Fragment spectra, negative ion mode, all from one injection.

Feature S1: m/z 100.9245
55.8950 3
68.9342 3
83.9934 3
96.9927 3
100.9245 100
Likely inorganic or metal-containing ion. A better scan would help confirm this. The spectrum may be mixed. Elutes at 16.8 min. Collision energy 21.5.

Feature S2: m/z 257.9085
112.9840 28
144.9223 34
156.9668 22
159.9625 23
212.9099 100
Likely inorganic or metal-containing ion. Elutes at 16.8 min. Collision energy 21.5.

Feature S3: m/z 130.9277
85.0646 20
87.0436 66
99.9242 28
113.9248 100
Likely inorganic or metal-containing ion. The spectrum may be mixed. Elutes at 16.9 min. Collision energy 21.5.

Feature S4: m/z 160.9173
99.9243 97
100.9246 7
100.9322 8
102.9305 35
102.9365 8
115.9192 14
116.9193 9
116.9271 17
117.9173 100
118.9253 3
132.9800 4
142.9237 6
Likely inorganic or metal-containing ion. The spectrum may be mixed. Elutes at 16.9 min. Collision energy 21.5.

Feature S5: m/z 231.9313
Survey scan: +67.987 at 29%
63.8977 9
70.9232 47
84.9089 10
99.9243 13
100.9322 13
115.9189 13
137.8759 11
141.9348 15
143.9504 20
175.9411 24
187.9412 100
Likely inorganic or metal-containing ion. Elutes at 16.9 min. Collision energy 21.5.

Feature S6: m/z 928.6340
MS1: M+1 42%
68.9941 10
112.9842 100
Tentative composition C48H91NNaO14-. Another ion of the same compound would help confirm this. Elutes at 16.8 min. Collision energy 21.5.

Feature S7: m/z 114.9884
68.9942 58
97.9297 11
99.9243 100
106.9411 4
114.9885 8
Likely inorganic or metal-containing ion. A better scan would help confirm this. The spectrum may be mixed. Elutes at 16.9 min. Collision energy 21.5.

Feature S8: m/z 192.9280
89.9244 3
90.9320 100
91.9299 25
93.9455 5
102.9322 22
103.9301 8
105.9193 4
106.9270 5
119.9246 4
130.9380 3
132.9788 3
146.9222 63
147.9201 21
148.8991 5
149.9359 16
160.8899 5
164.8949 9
Likely inorganic or metal-containing ion. Elutes at 16.8 min. Collision energy 21.5.

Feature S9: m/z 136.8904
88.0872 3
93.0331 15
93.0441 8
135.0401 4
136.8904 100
Likely inorganic or metal-containing ion. A better scan would help confirm this. Elutes at 16.9 min. Collision energy 21.5.

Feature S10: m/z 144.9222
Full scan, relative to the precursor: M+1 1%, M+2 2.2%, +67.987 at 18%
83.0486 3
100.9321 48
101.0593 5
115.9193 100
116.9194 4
Likely inorganic or metal-containing ion. Elutes at 16.8 min. Collision energy 21.5.

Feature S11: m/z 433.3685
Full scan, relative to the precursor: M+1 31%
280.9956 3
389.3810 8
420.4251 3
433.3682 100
Tentative composition C28H49O3-. Elutes at 16.9 min. Collision energy 21.5.

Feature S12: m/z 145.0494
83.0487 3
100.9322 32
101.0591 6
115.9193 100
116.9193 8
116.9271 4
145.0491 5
Likely inorganic or metal-containing ion. The spectrum may be mixed. Elutes at 16.8 min. Collision energy 21.5.

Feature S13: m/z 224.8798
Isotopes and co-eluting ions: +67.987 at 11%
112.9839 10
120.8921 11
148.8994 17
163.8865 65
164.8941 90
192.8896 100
Likely inorganic or metal-containing ion. Elutes at 16.9 min. Collision energy 21.5.

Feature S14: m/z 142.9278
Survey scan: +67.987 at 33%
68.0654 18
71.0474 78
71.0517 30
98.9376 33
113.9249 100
Likely inorganic or metal-containing ion. A better scan would help confirm this. Elutes at 16.9 min. Collision energy 21.5.

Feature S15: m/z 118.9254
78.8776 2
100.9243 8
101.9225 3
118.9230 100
Likely inorganic or metal-containing ion. A better scan would help confirm this. The spectrum may be mixed. Elutes at 16.9 min. Collision energy 21.5.

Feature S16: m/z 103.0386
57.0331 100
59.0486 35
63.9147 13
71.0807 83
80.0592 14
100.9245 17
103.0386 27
Precursor loses CO2 to 59.0486, CH2O2 to 57.0331. Elutes at 16.9 min. Collision energy 21.5.

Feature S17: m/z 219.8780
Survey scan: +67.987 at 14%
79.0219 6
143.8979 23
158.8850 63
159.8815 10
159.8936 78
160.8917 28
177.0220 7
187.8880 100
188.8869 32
Likely inorganic or metal-containing ion. Elutes at 16.9 min. Collision energy 21.5.

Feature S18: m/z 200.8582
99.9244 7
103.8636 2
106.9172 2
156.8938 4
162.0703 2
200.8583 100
Likely inorganic or metal-containing ion. Elutes at 16.9 min. Collision energy 21.5.

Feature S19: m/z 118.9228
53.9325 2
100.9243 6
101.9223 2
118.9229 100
Likely inorganic or metal-containing ion. A better scan would help confirm this. The spectrum may be mixed. Elutes at 16.9 min. Collision energy 21.5.

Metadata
Sample origin: Solanum lycopersicum
Mass spectrometer: Thermo Q Exactive Plus Orbitrap
Preparation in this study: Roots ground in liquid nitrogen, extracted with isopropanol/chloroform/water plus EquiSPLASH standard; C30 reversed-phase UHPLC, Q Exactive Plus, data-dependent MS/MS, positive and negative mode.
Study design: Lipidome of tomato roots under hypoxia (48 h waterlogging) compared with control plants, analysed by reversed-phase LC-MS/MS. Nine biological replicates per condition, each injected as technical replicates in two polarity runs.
Sample: method: C30 reversed phase, negative mode; treatment: hypoxia (48 h waterlogging); strain: Moneymaker; material: roots; extract: isopropanol/chloroform/methanol lipid extraction
Title: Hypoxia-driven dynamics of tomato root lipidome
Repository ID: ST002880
